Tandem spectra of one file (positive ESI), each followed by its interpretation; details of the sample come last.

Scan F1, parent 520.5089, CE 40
{520.5114, 0.51} [C34H66NO2+ (precursor)],{502.5007, 0.43} [C34H64NO+],{280.2654, 0.21} [C18H34NO+],{264.2695, 0.46} [C18H34N+],{102.1284, 0.41} [C6H16N+],{93.0704, 0.15} [C7H9+],{69.0709, 0.14} [C5H9+],{67.0553, 0.20} [C5H7+],{59.0613, 1.00},{55.0554, 0.21} [C4H7+]
Interpretation: The ion is C34H66NO2+. (p = 1.00) The spectrum may be mixed. Eluted at 245 s.

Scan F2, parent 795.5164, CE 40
{385.2744, 0.45} [C18H42O6P+],{313.2740, 1.00},{102.1283, 0.16},{95.0862, 0.15} [C7H11+],{91.0550, 0.16} [C7H7+],{81.0707, 0.18} [C6H9+],{79.0551, 0.15} [C6H7+],{71.0864, 0.18} [C5H11+],{67.0552, 0.22} [C5H7+],{57.0708, 0.25} [C4H9+]
Interpretation: Tentative composition C44H76O10P+. (p = 0.88). Eluted at 247 s.

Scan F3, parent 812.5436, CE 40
{385.2742, 0.61} [C18H42O6P+],{313.2740, 1.00},{184.0736, 0.48} [C5H15NO4P+],{95.0863, 0.16} [C7H11+],{91.0550, 0.16} [C7H7+],{86.0972, 0.15} [C5H12N+],{81.0707, 0.21} [C6H9+],{79.0550, 0.18} [C6H7+],{67.0551, 0.23} [C5H7+],{57.0708, 0.24} [C4H9+]
Interpretation: Tentative composition C44H79NO10P+. Class: Glycerophospholipids. (p = 0.85). Eluted at 246 s.

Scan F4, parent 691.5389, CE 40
{301.8036, 0.02},{184.0737, 1.00} [C5H15NO4P+],{125.0003, 0.18} [C2H6O4P+],{104.1078, 0.03},{98.9848, 0.03},{86.0972, 0.26} [C5H12N+],{71.0737, 0.02},{60.0817, 0.07} [C3H10N+]
Interpretation: C37H76N2O7P+; most likely C37H75N2O7P as [M+H]+. No structure assigned. (p = 0.78). Eluted at 245 s.

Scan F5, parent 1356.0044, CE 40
{1356.0089, 0.12} [C72H145N2O16P2+ (precursor)],{678.5074, 0.30},{184.0735, 1.00} [C5H15NO4P+],{125.0001, 0.22} [C2H6O4P+],{104.1076, 0.02},{98.9848, 0.05} [H4O4P+]
Interpretation: Tentative composition C72H145N2O16P2+. Class: Glycerophospholipids. (p = 0.54). Eluted at 259 s.

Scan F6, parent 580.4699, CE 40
{580.4713, 0.34} [C31H67NO6P+ (precursor)],{301.7980, 0.08},{184.0736, 0.20} [C5H15NO4P+],{125.0003, 0.18} [C2H6O4P+],{104.1077, 1.00} [C5H14NO+],{98.9851, 0.03},{88.1132, 0.02},{86.0973, 0.28} [C5H12N+],{71.0742, 0.05},{60.0817, 0.14} [C3H10N+]
Interpretation: C31H67NO6P+; most likely C31H66NO6P as [M+H]+. No structure assigned. Class: Glycerophospholipids. (p = 0.97). Eluted at 249 s.

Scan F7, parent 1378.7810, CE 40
{1378.7845, 0.21} [C65H117N3NaO26+ (precursor)],{1088.6879, 0.02},{1087.6876, 1.00},{884.6076, 0.45} [C41H87N3NaO15+],{722.5545, 0.09},{568.1852, 0.03},{365.1063, 0.04},{347.0958, 0.04},{120.8586, 0.02},{120.8472, 0.02}
Interpretation: C65H117N3NaO26+; most likely C65H117N3O26 as [M+Na]+. No structure assigned. (p = 0.80). Eluted at 248 s.
Candidates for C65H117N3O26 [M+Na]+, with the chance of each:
GM2 d18:1/16:0, CCCCCCCCCCCCCC=CC(O)C(COC1OC(CO)C(OC2OC(CO)C(OC3OC(CO)C(O)C(O)C3NC(C)=O)C(OC3(C(=O)O)CC(O)C(NC(C)=O)C(C(O)C(O)CO)O3)C2O)C(O)C1O)NC(=O)CCCCCCCCCCCCCCC, p=45%
GM2 d20:0/14:1, CCCCC=CCCCCCCCC(=O)NC(COC1OC(CO)C(OC2OC(CO)C(OC3OC(CO)C(O)C(O)C3NC(C)=O)C(OC3(C(=O)O)CC(O)C(NC(C)=O)C(C(O)C(O)CO)O3)C2O)C(O)C1O)C(O)CCCCCCCCCCCCCCCCC, p=15%
CCCCCCCCCCCCCC=CC(O)C(COC1OC(CO)C(OC2OC(CO)C(OC3OC(COC4(C(=O)O)CC(O)C(NC(C)=O)C(C(O)C(O)CO)O4)C(O)C(O)C3NC(C)=O)C(O)C2O)C(O)C1O)NC(=O)CCCCCCCCCCCCCCC, p=6%
not listed, p=34%

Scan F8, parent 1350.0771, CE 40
{1350.0811, 0.03} [C74H151N4O12P2+ (precursor)],{675.5446, 0.13},{184.0736, 1.00},{125.0002, 0.19} [C2H6O4P+],{104.1075, 0.03},{98.9848, 0.05} [H4O4P+]
Interpretation: Probably SM 32:1;O2, C37H75N2O6P, as [2M+H]+. Another ion of the same compound would help confirm this. (p = 0.76). Eluted at 254 s.

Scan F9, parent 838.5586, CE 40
{385.2738, 0.63} [C18H42O6P+],{339.2897, 1.00},{95.0862, 0.15} [C7H11+],{93.0706, 0.15} [C7H9+],{91.0549, 0.16} [C7H7+],{83.0863, 0.10} [C6H11+],{81.0706, 0.19} [C6H9+],{79.0550, 0.19} [C6H7+],{69.0707, 0.18} [C5H9+],{67.0551, 0.24} [C5H7+]
Interpretation: The ion is C46H81NO10P+. Class: Glycerophospholipids. (p = 0.98). Eluted at 252 s.

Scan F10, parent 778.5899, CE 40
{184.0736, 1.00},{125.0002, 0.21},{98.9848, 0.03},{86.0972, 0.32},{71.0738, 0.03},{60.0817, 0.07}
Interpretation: By mass alone: 86.0972 C5H12N+, 60.0817 C3H10N+. No formula scored well. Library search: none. The spectrum may be mixed. Eluted at 258 s.

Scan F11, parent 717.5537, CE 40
{184.0736, 1.00} [C5H15NO4P+],{125.0002, 0.20} [C2H6O4P+],{104.1076, 0.03},{98.9849, 0.02},{86.0972, 0.30} [C5H12N+],{71.0738, 0.03},{60.0817, 0.06} [C3H10N+]
Interpretation: Tentative composition C39H78N2O7P+. Eluted at 250 s.

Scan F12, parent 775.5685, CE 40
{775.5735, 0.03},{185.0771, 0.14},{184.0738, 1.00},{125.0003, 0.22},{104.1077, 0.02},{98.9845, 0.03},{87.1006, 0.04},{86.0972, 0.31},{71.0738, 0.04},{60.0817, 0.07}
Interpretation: The ion is C42H81NO9P+. Class: Glycerophospholipids. The selected precursor is its M+1 isotope peak. (p = 0.93). Eluted at 244 s.

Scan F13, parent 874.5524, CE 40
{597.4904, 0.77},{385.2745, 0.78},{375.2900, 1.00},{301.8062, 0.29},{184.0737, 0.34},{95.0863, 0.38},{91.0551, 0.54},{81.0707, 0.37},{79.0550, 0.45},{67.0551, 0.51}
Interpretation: By mass alone: 95.0863 C7H11+, 91.0551 C7H7+, 81.0707 C6H9+, 79.0550 C6H7+, 67.0551 C5H7+. No formula scored well. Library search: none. Eluted at 245 s.

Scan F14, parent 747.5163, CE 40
{339.2898, 1.00},{313.2741, 0.21},{311.2584, 0.84},{95.0863, 0.25} [C7H11+],{83.0863, 0.26} [C6H11+],{81.0707, 0.31} [C6H9+],{69.0708, 0.37} [C5H9+],{67.0551, 0.24} [C5H7+],{57.0344, 0.18} [C3H5O+],{55.0551, 0.31} [C4H7+]
Interpretation: Tentative composition C40H76O10P+. Another ion of the same compound would help confirm this. (p = 0.51). Eluted at 259 s.

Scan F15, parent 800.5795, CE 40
{800.5746, 0.02},{301.7944, 0.02},{184.0736, 1.00} [C5H15NO4P+],{125.0002, 0.20} [C2H6O4P+],{104.1076, 0.02},{98.9849, 0.03},{86.0972, 0.28} [C5H12N+],{71.0738, 0.03},{60.0816, 0.07} [C3H10N+]
Interpretation: Tentative composition C44H83NO9P+. Class: Glycerophospholipids. (p = 0.88). Eluted at 249 s.

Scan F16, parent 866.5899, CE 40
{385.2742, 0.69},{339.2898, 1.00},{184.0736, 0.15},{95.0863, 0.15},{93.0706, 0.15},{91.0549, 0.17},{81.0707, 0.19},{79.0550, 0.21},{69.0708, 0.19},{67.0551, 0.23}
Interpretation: By mass alone: 95.0863 C7H11+, 93.0706 C7H9+, 91.0549 C7H7+, 81.0707 C6H9+, 79.0550 C6H7+, 69.0708 C5H9+, 67.0551 C5H7+. No formula scored well. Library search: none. Eluted at 252 s.

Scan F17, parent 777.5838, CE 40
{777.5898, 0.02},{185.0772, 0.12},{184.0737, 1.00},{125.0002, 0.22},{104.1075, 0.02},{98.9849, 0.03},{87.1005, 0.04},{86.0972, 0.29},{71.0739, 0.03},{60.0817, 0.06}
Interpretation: Probably PC 34:1;O, C42H82NO9P, as [M+H]+. The selected precursor is its M+1 isotope peak. (p = 0.79). Eluted at 257 s.

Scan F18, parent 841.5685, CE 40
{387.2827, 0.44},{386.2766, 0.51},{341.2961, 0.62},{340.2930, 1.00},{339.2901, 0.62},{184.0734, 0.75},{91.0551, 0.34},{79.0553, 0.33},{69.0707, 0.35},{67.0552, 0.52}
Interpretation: By mass alone: 91.0551 C7H7+, 69.0707 C5H9+. No formula scored well. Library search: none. Eluted at 252 s.

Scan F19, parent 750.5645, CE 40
{567.4405, 0.02},{184.0736, 1.00} [C5H15NO4P+],{146.9819, 0.03},{125.0002, 0.19} [C2H6O4P+],{104.1076, 0.02},{98.9849, 0.02},{86.0972, 0.31} [C5H12N+],{71.0738, 0.03},{60.0817, 0.06} [C3H10N+]
Interpretation: The ion is C40H81NO9P+. Class: Glycerophospholipids. (p = 1.00). Eluted at 255 s.

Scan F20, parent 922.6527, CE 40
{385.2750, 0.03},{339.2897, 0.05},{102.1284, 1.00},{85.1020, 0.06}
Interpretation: By mass alone: 102.1284 C6H16N+, 85.1020 C6H13+. No formula scored well. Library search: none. Eluted at 250 s.

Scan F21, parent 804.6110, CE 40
{184.0737, 1.00} [C5H15NO4P+],{125.0002, 0.20} [C2H6O4P+],{98.9848, 0.03},{86.0972, 0.29} [C5H12N+],{71.0739, 0.03},{60.0817, 0.06} [C3H10N+]
Interpretation: C44H87NO9P+; most likely C44H86NO9P as [M+H]+. No structure assigned. Class: Glycerophospholipids. (p = 0.74). Eluted at 261 s.

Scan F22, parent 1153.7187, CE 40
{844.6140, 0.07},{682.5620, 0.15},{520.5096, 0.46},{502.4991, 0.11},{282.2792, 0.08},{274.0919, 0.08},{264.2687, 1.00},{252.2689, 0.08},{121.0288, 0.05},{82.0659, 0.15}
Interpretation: The ion is C57H105N2O21+. A better scan would help confirm this. Eluted at 251 s.

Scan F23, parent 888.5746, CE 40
{389.3055, 1.00},{387.2909, 0.32} [C25H39O3+],{385.2737, 0.85} [C18H42O6P+],{105.0704, 0.29} [C8H9+],{95.0861, 0.23} [C7H11+],{93.0706, 0.28} [C7H9+],{91.0550, 0.44} [C7H7+],{81.0707, 0.33} [C6H9+],{79.0551, 0.39} [C6H7+],{67.0551, 0.48} [C5H7+]
Interpretation: The ion is C50H83NO10P+. Class: Glycerophospholipids. (p = 0.97). Eluted at 247 s.

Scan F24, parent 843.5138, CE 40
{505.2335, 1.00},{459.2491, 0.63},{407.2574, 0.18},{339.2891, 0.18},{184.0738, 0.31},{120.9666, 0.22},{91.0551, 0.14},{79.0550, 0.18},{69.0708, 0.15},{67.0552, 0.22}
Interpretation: By mass alone: 91.0551 C7H7+, 79.0550 C6H7+, 69.0708 C5H9+, 67.0552 C5H7+. No formula scored well. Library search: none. Eluted at 253 s.

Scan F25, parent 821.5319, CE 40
{385.2742, 0.42} [C18H42O6P+],{339.2899, 1.00},{95.0862, 0.15} [C7H11+],{93.0706, 0.16} [C7H9+],{91.0550, 0.13} [C7H7+],{83.0863, 0.11} [C6H11+],{81.0707, 0.18} [C6H9+],{79.0551, 0.17} [C6H7+],{69.0708, 0.18} [C5H9+],{67.0551, 0.23} [C5H7+]
Interpretation: Tentative composition C46H78O10P+. (p = 0.77). Eluted at 254 s.

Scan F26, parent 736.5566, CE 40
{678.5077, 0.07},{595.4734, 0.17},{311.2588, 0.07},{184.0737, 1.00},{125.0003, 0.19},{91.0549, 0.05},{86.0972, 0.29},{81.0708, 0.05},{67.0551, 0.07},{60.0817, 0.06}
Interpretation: By mass alone: 91.0549 C7H7+, 86.0972 C5H12N+, 81.0708 C6H9+, 67.0551 C5H7+. No formula scored well. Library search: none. The spectrum may be mixed. Eluted at 259 s.

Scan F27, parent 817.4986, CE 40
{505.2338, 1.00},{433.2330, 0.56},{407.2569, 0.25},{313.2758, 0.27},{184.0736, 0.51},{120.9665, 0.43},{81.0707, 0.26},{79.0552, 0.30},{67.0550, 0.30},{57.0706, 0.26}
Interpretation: By mass alone: 81.0707 C6H9+, 79.0552 C6H7+, 67.0550 C5H7+, 57.0706 C4H9+. No formula scored well. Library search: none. Eluted at 246 s.

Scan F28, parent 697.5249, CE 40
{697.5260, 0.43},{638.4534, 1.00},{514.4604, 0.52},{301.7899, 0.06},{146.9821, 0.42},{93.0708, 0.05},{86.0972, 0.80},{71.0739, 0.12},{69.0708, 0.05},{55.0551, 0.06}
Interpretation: Tentative composition C37H75N2NaO6P+. Eluted at 253 s.

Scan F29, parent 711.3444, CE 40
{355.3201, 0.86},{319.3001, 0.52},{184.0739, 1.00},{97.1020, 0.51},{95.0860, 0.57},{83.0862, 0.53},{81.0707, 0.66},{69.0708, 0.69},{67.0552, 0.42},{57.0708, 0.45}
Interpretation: By mass alone: 97.1020 C7H13+, 95.0860 C7H11+, 83.0862 C6H11+, 81.0707 C6H9+, 69.0708 C5H9+. No formula scored well. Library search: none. Eluted at 250 s.

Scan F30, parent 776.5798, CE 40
{776.5803, 0.03} [C42H83NO9P+ (precursor)],{184.0736, 1.00} [C5H15NO4P+],{125.0002, 0.19} [C2H6O4P+],{98.9847, 0.02},{86.0972, 0.27} [C5H12N+],{71.0738, 0.03},{60.0817, 0.05} [C3H10N+]
Interpretation: C42H83NO9P+; most likely C42H82NO9P as [M+H]+. No structure assigned. Class: Glycerophospholipids. (p = 0.85). Eluted at 243 s.

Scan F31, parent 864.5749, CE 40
{385.2740, 0.64} [C18H42O6P+],{365.3056, 1.00},{105.0705, 0.13} [C8H9+],{95.0863, 0.22} [C7H11+],{93.0707, 0.18} [C7H9+],{91.0550, 0.23} [C7H7+],{81.0707, 0.32} [C6H9+],{79.0551, 0.23} [C6H7+],{69.0707, 0.16} [C5H9+],{67.0551, 0.35} [C5H7+]
Interpretation: Tentative composition C48H83NO10P+. (p = 0.52). Eluted at 261 s.

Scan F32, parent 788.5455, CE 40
{337.2741, 0.09},{184.0737, 1.00} [C5H15NO4P+],{125.0002, 0.19} [C2H6O4P+],{98.9848, 0.03},{95.0862, 0.02},{86.0972, 0.28} [C5H12N+],{81.0707, 0.03},{71.0738, 0.03},{67.0551, 0.02},{60.0817, 0.06} [C3H10N+]
Interpretation: Probably PS 36:2, C42H78NO10P, as [M+H]+. (p = 0.83) The spectrum may be mixed. Eluted at 242 s.

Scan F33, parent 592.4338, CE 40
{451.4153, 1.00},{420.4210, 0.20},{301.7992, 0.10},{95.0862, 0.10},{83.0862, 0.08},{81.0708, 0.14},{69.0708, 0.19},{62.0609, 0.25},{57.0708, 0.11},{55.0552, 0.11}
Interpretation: The ion is C31H63NO7P+. Eluted at 256 s.

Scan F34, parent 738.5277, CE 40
{339.2903, 1.00},{313.2741, 0.98},{311.2583, 0.93},{285.2428, 0.94},{184.0737, 0.99} [C5H15NO4P+],{81.0707, 0.32} [C6H9+],{69.0708, 0.48} [C5H9+],{67.0552, 0.35} [C5H7+],{57.0708, 0.58} [C4H9+],{57.0344, 0.33} [C3H5O+]
Interpretation: Tentative composition C38H77NO10P+. (p = 0.52). Eluted at 250 s.

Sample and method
Organism: Homo sapiens; Rickettsia parkeri
MS platform: Thermo Q Exactive HF hybrid Orbitrap
Study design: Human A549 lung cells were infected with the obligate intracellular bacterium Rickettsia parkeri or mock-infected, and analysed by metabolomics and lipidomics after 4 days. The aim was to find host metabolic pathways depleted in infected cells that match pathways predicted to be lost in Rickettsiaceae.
Strain: A549
Time: 4 days
Treatment: Rickettsia parkeri infection
Material: A549 cells
Project: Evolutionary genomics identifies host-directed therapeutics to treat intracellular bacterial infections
